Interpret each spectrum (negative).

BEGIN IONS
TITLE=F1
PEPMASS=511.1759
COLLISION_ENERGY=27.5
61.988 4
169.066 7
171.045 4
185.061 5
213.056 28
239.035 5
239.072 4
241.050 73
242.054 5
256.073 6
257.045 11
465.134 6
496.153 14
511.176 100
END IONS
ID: Ion formula probably C31H27O7-.

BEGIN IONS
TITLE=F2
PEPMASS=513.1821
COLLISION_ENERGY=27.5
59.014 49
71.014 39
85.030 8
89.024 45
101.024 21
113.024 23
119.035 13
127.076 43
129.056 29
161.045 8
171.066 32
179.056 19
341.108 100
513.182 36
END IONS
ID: Composition C20H33O15-; not identified further.

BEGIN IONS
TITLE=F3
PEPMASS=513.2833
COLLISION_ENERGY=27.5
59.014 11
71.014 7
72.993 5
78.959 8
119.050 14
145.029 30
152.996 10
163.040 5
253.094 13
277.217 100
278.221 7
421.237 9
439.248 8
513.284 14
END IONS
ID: Small ions: 72.993 C2HO3-, 71.014 C3H3O2-, 59.014 C2H3O2-. Formula: undetermined. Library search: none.

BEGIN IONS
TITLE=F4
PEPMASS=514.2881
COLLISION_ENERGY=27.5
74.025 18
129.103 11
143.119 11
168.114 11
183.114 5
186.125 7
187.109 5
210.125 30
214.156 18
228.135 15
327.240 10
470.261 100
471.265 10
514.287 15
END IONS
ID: C23H40N5O8-; most likely C23H41N5O8 as [M-H]-. No structure assigned.

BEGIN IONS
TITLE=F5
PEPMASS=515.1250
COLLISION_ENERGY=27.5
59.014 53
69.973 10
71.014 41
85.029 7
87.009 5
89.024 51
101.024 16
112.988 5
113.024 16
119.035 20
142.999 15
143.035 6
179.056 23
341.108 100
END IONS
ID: C18H27O17-; most likely C18H28O17 as [M-H]-. No structure assigned.

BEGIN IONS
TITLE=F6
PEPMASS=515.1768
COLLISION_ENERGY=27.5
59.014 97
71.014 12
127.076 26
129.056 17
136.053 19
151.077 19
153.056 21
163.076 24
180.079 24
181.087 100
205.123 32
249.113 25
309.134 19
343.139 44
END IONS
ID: Ion formula probably C23H31O13-.

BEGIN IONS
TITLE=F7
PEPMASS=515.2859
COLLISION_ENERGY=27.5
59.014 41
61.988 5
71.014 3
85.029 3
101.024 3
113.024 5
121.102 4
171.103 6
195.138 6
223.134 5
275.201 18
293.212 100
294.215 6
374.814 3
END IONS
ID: C26H43O10-; most likely C24H40O8 as [M+CH3COO]-. No structure assigned.

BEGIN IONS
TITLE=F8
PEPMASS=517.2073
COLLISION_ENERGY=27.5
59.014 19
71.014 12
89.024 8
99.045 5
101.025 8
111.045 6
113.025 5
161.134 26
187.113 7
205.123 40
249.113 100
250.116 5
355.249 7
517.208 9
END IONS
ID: C27H33O10-; most likely C27H34O10 as [M-H]-. No structure assigned.

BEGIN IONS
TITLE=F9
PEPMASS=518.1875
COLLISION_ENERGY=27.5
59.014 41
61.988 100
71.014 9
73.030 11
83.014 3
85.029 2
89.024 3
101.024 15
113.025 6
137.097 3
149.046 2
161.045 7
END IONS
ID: Ion formula probably C22H32NO13-.

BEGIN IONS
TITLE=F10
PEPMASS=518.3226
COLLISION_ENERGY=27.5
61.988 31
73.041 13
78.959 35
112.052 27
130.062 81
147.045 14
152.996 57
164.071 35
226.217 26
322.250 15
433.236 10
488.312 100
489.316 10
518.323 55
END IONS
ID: Losses from the precursor: CH2O to 488.312. Composition C28H44N3O6-; not identified further.

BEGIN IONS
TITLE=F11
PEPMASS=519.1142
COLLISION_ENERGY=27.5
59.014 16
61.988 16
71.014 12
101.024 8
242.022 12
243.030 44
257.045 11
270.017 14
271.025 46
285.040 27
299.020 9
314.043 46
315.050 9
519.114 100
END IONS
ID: Composition C24H23O13-; not identified further.

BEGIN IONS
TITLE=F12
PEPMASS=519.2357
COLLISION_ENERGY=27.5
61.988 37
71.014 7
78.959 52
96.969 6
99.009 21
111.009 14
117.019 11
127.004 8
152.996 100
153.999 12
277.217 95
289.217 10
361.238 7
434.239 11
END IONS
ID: Small ions: 127.004 C5H3O4-, 99.009 C4H3O3-, 71.014 C3H3O2-. Formula: undetermined. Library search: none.

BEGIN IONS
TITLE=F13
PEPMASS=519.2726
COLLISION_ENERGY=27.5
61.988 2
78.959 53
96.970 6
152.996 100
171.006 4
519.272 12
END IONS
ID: C25H44O9P-; most likely C25H45O9P as [M-H]-. No structure assigned. Class: Glycerophospholipids.

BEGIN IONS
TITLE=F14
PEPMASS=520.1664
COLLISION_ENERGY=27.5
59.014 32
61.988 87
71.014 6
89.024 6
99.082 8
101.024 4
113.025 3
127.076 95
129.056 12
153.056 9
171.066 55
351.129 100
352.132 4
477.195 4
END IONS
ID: Small ions: 129.056 C6H9O3-, 127.076 C7H11O2-, 59.014 C2H3O2-. Formula: undetermined. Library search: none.

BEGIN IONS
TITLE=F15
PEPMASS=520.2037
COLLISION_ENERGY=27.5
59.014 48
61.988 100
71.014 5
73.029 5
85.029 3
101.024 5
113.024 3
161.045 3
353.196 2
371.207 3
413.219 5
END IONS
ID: Small ions: 101.024 C4H5O3-, 71.014 C3H3O2-, 59.014 C2H3O2-. Formula: undetermined. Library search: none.

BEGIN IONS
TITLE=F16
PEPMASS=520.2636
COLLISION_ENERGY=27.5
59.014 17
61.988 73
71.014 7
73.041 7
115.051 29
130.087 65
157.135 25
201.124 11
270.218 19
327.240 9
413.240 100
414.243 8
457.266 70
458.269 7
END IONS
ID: Small ions: 130.087 C6H12NO2-, 115.051 C4H7N2O2-, 59.014 C2H3O2-. Formula: undetermined. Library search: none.

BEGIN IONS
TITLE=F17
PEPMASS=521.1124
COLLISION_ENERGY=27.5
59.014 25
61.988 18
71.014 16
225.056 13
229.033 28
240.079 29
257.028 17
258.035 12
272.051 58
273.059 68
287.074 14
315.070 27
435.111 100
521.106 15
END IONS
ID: Small ions: 71.014 C3H3O2-, 59.014 C2H3O2-. Formula: undetermined. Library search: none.

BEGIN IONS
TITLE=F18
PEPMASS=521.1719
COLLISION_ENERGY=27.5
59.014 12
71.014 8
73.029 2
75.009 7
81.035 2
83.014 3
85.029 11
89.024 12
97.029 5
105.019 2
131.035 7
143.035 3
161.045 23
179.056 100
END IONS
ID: Ion formula probably C18H33O17-.

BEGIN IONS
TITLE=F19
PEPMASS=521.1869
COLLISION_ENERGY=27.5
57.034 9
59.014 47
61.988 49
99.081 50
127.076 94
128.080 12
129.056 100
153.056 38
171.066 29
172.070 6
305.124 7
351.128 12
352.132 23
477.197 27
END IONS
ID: Small ions: 129.056 C6H9O3-, 127.076 C7H11O2-, 99.081 C6H11O-. Formula: undetermined. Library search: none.

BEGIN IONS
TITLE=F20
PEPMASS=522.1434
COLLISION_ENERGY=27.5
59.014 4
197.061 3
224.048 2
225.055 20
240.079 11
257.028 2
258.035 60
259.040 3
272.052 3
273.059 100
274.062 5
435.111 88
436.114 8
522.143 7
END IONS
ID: Formula: undetermined. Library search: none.

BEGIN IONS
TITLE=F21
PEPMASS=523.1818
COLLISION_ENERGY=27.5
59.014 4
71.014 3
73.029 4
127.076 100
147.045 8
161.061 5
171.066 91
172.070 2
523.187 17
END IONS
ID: Tentatively CC(=O)OCC1OC(OC(CC(=O)O)(CC(C)C)C(=O)O)C(O)C(OC(=O)C=Cc2ccccc2)C1O or a related isomer (C25H32O12, [M-H]-).

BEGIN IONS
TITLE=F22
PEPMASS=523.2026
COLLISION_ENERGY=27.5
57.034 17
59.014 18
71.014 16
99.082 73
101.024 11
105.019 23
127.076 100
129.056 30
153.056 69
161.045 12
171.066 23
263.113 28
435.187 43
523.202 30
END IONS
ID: C22H35O14-; most likely C21H34O12 as [M+HCOO]-. No structure assigned.

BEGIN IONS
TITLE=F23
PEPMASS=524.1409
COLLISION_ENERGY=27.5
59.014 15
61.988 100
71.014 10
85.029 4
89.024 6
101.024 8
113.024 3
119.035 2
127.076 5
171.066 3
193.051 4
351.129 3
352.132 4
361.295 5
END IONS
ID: Small ions: 101.024 C4H5O3-, 71.014 C3H3O2-, 59.014 C2H3O2-. Formula: undetermined. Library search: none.

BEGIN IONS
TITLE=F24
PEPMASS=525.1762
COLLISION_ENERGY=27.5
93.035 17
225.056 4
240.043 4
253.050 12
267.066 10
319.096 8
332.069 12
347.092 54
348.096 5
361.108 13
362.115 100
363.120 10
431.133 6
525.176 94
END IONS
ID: C28H29O10-; most likely C28H30O10 as [M-H]-. No structure assigned.

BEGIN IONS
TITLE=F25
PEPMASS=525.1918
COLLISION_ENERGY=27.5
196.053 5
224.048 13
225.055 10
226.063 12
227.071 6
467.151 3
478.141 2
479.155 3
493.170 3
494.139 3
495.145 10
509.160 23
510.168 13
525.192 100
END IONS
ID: C32H29O7-; most likely C32H30O7 as [M-H]-. No structure assigned.

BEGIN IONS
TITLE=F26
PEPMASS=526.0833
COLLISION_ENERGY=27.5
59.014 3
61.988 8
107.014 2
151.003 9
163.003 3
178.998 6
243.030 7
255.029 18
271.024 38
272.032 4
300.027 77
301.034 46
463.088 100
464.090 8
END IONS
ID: Candidate ion formulas, none certain: C21H25BrN3O8- (94% of fragment height). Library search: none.

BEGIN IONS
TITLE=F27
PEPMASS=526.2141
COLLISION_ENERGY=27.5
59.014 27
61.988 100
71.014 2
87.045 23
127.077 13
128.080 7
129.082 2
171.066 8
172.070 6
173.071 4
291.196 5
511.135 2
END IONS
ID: Small ions: 127.077 C7H11O2-, 87.045 C4H7O2-, 59.014 C2H3O2-. Formula: undetermined. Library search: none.

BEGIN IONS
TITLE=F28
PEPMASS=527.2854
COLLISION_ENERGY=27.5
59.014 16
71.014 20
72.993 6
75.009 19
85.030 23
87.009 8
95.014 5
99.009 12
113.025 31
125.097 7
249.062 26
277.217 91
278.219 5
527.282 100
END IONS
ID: Small ions: 113.025 C5H5O3-, 85.030 C4H5O2-, 71.014 C3H3O2-. Formula: undetermined. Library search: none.

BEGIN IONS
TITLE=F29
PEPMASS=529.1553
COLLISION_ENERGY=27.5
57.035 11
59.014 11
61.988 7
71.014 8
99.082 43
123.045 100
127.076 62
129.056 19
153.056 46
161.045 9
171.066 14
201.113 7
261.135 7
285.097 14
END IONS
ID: Small ions: 127.076 C7H11O2-, 123.045 C7H7O2-, 99.082 C6H11O-. Candidate ion formulas, none certain: C17H30N4O13P- (96% of fragment height). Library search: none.

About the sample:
Organism listed for the study: Bletilla striata
MS platform: Q Exactive
Title: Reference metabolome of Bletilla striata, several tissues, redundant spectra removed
